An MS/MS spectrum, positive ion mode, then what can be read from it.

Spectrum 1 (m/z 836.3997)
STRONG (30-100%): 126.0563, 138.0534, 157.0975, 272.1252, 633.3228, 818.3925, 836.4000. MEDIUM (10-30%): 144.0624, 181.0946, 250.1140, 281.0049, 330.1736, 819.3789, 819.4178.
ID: By mass alone: 157.0975 C7H13N2O2+. Formula: undetermined. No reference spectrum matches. RT 2.5 min.

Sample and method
Species: Homo sapiens
MS platform: maXis
Preparation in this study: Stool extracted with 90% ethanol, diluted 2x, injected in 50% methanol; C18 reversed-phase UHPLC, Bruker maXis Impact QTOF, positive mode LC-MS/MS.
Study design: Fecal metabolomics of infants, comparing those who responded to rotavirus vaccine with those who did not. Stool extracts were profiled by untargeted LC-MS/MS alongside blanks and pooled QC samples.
Sample: treatment: antibiotic use: <1 month; cesarean delivery: No; material: stool; extract: 90% ethanol; clinical group: rotavirus vaccine non-responder
Title: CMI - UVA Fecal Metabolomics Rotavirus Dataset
Keywords: CMI, GNPS, Fecal, Metabolomics
